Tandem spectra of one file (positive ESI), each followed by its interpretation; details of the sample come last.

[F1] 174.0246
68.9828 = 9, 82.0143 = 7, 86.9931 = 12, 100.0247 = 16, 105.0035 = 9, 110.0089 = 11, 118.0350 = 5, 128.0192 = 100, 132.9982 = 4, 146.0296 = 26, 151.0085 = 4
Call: Reads as magnesium adduct ion (MgC4H8NO5+). A better scan would help confirm this. Estimated probability 0.88. Elutes at 0.7 min.

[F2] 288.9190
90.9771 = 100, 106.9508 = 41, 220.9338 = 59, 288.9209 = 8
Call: Likely inorganic or metal-containing ion. Estimated probability 0.80. Elutes at 0.8 min.

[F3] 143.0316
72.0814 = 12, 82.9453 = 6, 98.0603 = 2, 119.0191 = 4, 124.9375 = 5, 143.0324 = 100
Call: No formula scored well. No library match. Elutes at 0.8 min.

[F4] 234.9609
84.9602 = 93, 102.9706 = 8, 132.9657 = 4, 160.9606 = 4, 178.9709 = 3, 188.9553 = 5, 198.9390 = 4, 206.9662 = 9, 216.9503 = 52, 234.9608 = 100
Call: Likely inorganic or metal-containing ion. Estimated probability 0.80. Elutes at 0.7 min.

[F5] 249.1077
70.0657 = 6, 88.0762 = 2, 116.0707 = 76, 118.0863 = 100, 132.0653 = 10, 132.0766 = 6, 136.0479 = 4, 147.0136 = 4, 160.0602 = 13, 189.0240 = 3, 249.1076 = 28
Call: Tentatively 2-[2-[bis(carboxymethyl)amino]ethyl-methylamino]acetic acid, CN(CCN(CC(=O)O)CC(=O)O)CC(=O)O (C9H16N2O6, [M+H]+). Likely class: Carboxylic acids and derivatives. Estimated probability 0.62. Elutes at 0.9 min.
Peaks:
70.0657 C4H8N+
116.0707 C5H10NO2+
118.0863 C5H12NO2+
132.0653 C5H10NO3+
160.0602 C6H10NO4+ loss of C3H7NO2
249.1076 C9H17N2O6+ (precursor)
Possible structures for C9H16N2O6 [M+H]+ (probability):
2-[2-[bis(carboxymethyl)amino]ethyl-methylamino]acetic acid, CN(CCN(CC(=O)O)CC(=O)O)CC(=O)O 62%
CC(NCCN(CC(=O)O)CC(=O)O)C(=O)O (in silico) 3%
something else 35%

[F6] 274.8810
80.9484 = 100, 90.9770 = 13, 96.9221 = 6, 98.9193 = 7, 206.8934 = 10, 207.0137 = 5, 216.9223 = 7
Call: Likely inorganic or metal-containing ion. Estimated probability 0.80. Elutes at 0.8 min.

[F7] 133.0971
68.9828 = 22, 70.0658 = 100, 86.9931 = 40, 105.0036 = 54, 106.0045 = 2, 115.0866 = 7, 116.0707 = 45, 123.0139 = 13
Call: [M+H]+ of C5H12N2O2, probably Ornithine, NCCCC(N)C(=O)O. Likely class: Carboxylic acids and derivatives. Estimated probability 0.84. Elutes at 0.7 min.
Peaks:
70.0658 C4H8N+ loss of CH5NO2
115.0866 C5H11N2O+ loss of H2O
116.0707 C5H10NO2+ loss of NH3
Possible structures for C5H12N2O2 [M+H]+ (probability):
Ornithine, NCCCC(N)C(=O)O 84%
something else 16%

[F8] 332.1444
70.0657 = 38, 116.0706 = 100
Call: C13H22N3O7+; most likely C13H21N3O7 as [M+H]+. No structure assigned. Estimated probability 0.81. Elutes at 0.9 min.
Peaks:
70.0657 C4H8N+
116.0706 C5H10NO2+

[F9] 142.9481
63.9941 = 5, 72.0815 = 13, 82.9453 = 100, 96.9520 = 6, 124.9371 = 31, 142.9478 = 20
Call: Mass differences fit H2O to 124.9371. No formula scored well. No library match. Elutes at 0.8 min.

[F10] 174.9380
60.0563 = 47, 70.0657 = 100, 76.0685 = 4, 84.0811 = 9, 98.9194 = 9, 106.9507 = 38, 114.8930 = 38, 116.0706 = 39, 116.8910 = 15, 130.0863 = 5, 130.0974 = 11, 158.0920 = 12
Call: No formula scored well. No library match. Elutes at 0.8 min.

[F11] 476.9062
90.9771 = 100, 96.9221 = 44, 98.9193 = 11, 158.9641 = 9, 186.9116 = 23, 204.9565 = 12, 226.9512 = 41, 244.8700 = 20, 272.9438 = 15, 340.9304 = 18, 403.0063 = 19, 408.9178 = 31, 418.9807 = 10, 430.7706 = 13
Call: Likely inorganic or metal-containing ion. Estimated probability 0.80. Elutes at 0.8 min.

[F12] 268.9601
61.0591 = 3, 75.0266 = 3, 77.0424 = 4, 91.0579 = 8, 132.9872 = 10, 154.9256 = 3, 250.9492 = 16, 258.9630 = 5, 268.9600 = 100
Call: Likely inorganic or metal-containing ion. Estimated probability 0.80. Elutes at 0.8 min.

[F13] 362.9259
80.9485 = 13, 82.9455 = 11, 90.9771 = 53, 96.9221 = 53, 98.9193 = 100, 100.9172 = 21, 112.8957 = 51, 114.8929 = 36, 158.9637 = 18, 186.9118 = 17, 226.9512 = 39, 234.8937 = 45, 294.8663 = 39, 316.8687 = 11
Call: Likely inorganic or metal-containing ion. Estimated probability 0.80. Elutes at 0.8 min.

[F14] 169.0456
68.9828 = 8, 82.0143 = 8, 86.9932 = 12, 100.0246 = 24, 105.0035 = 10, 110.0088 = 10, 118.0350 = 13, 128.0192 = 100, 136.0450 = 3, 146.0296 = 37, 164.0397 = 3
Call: Reads as magnesium adduct ion (MgC5H9N2O3+). Estimated probability 0.93. Elutes at 0.7 min.

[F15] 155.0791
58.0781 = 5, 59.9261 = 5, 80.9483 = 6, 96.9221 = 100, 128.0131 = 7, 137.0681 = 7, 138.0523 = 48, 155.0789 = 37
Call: Tentative composition C5H12N2NaO2+. Much of the strong signal is not assigned to this ion. Elutes at 0.8 min.

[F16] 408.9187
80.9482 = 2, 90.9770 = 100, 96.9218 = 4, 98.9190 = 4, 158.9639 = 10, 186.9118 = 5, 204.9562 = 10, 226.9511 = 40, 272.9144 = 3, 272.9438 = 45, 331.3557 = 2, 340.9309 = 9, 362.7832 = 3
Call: Likely inorganic or metal-containing ion. Estimated probability 0.80. Elutes at 0.8 min.

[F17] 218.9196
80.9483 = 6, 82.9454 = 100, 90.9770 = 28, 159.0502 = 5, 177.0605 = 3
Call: Tentative composition C3HCl2F3NaO2+. Estimated probability 0.58. Elutes at 0.8 min.
Peaks:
82.9454 CHCl2+
Possible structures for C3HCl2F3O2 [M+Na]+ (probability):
dichloromethyl 2,2,2-trifluoroacetate, O=C(OC(Cl)Cl)C(F)(F)F 36%
something else 64%

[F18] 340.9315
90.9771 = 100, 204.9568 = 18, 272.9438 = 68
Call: Likely inorganic or metal-containing ion. Estimated probability 0.80. Elutes at 0.8 min.

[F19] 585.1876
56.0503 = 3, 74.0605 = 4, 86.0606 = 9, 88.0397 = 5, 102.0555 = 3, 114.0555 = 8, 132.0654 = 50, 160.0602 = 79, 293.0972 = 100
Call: Ion formula C20H33N4O16+; adduct and structure open. Likely class: Carboxylic acids and derivatives. Estimated probability 0.99. Elutes at 1.0 min.
Peaks:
74.0605 C3H8NO+
86.0606 C4H8NO+
88.0397 C3H6NO2+
114.0555 C5H8NO2+
132.0654 C5H10NO3+
160.0602 C6H10NO4+

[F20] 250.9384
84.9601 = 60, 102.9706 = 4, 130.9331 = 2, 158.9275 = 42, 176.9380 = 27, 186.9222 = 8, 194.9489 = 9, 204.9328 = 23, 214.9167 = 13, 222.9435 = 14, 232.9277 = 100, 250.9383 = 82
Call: Likely inorganic or metal-containing ion. Estimated probability 0.80. Elutes at 0.7 min.

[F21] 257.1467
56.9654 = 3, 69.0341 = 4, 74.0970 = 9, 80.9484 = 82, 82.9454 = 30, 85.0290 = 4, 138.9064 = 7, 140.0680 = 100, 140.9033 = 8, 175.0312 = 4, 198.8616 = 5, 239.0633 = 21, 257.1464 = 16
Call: Tentative composition C10H22N2NaO4+. Elutes at 0.9 min.

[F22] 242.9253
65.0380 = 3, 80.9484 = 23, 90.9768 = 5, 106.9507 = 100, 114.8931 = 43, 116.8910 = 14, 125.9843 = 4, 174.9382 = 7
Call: Likely inorganic or metal-containing ion. Estimated probability 0.80. Elutes at 0.8 min.

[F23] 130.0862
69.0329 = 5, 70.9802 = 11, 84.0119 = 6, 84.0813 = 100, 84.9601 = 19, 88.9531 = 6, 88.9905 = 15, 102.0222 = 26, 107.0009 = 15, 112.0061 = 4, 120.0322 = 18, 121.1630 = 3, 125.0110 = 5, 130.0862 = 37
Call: C6H12NO2+; most likely C6H11NO2 as [M+H]+. No structure assigned. Elutes at 0.7 min.

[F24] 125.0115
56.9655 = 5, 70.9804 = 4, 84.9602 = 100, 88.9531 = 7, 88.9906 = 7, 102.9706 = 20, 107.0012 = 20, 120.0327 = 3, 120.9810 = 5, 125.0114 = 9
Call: Likely inorganic or metal-containing ion. Estimated probability 0.80. Elutes at 0.7 min.

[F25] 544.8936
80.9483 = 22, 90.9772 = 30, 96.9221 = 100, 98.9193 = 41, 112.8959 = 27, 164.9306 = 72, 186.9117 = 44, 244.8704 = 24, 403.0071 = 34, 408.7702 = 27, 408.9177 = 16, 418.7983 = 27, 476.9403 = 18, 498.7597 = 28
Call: Likely inorganic or metal-containing ion. Estimated probability 0.80. Elutes at 0.8 min.

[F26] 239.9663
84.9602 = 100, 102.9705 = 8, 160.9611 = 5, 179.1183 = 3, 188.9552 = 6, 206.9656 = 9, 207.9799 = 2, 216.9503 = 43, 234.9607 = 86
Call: Likely inorganic or metal-containing ion. Estimated probability 0.80. Elutes at 0.7 min.

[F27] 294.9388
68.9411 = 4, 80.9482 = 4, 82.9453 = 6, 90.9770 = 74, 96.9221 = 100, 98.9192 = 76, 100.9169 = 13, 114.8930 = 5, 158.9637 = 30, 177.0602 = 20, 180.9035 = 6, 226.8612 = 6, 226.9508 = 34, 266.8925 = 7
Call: Likely inorganic or metal-containing ion. Estimated probability 0.80. Elutes at 0.8 min.

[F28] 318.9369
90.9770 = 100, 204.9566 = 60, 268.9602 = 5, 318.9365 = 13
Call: Likely inorganic or metal-containing ion. Estimated probability 0.80. Elutes at 0.8 min.

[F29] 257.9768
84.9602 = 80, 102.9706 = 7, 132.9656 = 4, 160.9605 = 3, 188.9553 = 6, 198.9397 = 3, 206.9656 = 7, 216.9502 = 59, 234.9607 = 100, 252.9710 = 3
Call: Likely inorganic or metal-containing ion. Estimated probability 0.80. Elutes at 0.7 min.

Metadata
Organism: Homo sapiens
Study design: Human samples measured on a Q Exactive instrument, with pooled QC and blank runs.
Method: Q Exactive
Title: data grenoble-08-06-2020-blabla
Accession: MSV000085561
